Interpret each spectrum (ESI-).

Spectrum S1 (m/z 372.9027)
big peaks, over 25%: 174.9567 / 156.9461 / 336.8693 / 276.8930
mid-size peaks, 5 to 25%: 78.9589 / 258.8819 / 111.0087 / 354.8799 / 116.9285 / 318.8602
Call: Likely inorganic or metal-containing ion. Confidence 0.80. Observed at 11.0 min. Energy setting: 40.

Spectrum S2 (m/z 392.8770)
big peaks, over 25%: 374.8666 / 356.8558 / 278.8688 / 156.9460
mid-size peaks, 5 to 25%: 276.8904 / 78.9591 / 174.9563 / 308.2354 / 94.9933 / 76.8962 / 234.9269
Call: Likely inorganic or metal-containing ion. Confidence 0.80. Observed at 11.0 min. Energy setting: 40.

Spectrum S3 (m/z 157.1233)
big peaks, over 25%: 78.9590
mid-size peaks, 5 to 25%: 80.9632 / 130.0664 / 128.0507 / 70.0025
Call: Tentative composition C9H17O2-. Much of the strong signal is not assigned to this ion. The spectrum may be mixed. Observed at 11.0 min. Energy setting: 40.

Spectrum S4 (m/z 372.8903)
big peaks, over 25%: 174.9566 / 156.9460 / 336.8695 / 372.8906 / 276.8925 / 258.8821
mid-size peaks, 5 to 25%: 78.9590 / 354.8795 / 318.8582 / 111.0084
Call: Likely inorganic or metal-containing ion. Confidence 0.80. The spectrum may be mixed. Observed at 11.0 min. Energy setting: 40.

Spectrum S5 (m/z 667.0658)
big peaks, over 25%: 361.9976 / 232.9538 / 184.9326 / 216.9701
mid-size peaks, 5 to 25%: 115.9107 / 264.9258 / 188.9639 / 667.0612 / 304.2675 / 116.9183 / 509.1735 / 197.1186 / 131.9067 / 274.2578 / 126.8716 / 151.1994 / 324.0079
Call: Likely inorganic or metal-containing ion. Confidence 0.80. Observed at 11.0 min. Energy setting: 40.

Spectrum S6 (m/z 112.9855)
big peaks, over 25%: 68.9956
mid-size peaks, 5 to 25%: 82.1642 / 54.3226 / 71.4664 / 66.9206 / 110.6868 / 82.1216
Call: [M-H]- of C2HF3O2; best candidate, uncertain: Trifluoroacetic acid, O=C(O)C(F)(F)F. Confidence 0.51. Observed at 11.0 min. Energy setting: 40.
Ranked candidates for C2HF3O2 [M-H]-: Trifluoroacetic acid, O=C(O)C(F)(F)F 0.51; 2,2-difluoro-2-hydroxyacetyl fluoride, O=C(F)C(O)(F)F 0.06; 3,3,4-trifluorodioxetane, FC1OOC1(F)F 0.03; something else 0.40
Assigned peaks: 68.9956 CF3- (CO2 lost)

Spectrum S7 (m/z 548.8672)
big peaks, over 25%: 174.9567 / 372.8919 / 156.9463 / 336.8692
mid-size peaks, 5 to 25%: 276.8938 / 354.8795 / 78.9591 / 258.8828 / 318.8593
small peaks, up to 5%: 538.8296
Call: Likely inorganic or metal-containing ion. Confidence 0.80. Observed at 11.0 min. Energy setting: 40.

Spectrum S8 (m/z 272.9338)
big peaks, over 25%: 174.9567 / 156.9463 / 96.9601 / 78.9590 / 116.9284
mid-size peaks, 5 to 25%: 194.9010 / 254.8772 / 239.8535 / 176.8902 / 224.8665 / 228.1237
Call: Likely inorganic or metal-containing ion. Confidence 0.80. The spectrum may be mixed. Observed at 11.0 min. Energy setting: 40.

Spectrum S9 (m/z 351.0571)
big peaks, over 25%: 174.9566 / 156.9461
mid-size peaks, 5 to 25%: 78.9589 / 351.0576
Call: Likely inorganic or metal-containing ion. Confidence 0.80. The spectrum may be mixed. Observed at 11.0 min. Energy setting: 40.

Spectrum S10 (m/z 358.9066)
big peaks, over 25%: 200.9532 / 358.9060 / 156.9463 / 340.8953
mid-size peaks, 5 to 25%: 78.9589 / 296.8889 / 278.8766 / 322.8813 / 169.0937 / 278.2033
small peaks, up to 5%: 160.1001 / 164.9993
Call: Likely inorganic or metal-containing ion. Confidence 0.80. Observed at 11.0 min. Energy setting: 40.

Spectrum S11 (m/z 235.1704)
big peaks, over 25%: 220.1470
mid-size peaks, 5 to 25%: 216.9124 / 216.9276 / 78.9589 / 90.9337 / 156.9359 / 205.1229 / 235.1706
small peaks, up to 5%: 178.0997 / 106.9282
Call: [M-H]- of C15H24O2; best candidate, uncertain: 2,6-di-tert-butyl-4-methoxyphenol, COc1cc(C(C)(C)C)c(O)c(C(C)(C)C)c1. A better scan would help confirm this. Confidence 0.50. The spectrum may be mixed. Observed at 11.0 min. Energy setting: 40.
Ranked candidates for C15H24O2 [M-H]-: 2,6-di-tert-butyl-4-methoxyphenol, COc1cc(C(C)(C)C)c(O)c(C(C)(C)C)c1 0.50; 2,5-Di-tert-butyl-4-methoxyphenol, COc1cc(C(C)(C)C)c(O)cc1C(C)(C)C 0.15; something else 0.35
Assigned peaks: 235.1706 C15H23O2- (precursor); 220.1470 C14H20O2-•; 205.1229 C13H17O2- (C2H6 lost)

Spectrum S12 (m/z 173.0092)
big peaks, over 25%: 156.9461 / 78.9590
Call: C6H5O6-; most likely C6H6O6 as [M-H]-. No structure assigned. Much of the strong signal is not assigned to this ion. Observed at 11.0 min. Energy setting: 40.

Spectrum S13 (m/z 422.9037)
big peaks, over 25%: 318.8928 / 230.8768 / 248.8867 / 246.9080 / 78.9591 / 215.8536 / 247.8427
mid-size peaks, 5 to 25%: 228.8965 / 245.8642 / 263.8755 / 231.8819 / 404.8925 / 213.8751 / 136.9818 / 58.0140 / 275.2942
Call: Likely inorganic or metal-containing ion. Confidence 0.80. Observed at 11.0 min. Energy setting: 40.

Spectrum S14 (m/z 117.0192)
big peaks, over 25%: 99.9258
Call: Tentative composition C4H5O4-. A better scan would help confirm this. The spectrum may be mixed. Observed at 11.0 min. Energy setting: 40.

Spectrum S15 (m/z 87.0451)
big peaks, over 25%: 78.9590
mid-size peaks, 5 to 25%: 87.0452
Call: Tentative composition C4H7O2-. Much of the strong signal is not assigned to this ion. The spectrum may be mixed. Observed at 11.0 min. Energy setting: 40.

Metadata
MS platform: Thermo Q Exactive HF-X Orbitrap
Sample: run type: pooled QC; method: negative ion data-dependent MS/MS; material: Blood (serum); chromatography: HILIC; SeQuant ZIC- pHILIC (150 x 2.1mm,5um)
Data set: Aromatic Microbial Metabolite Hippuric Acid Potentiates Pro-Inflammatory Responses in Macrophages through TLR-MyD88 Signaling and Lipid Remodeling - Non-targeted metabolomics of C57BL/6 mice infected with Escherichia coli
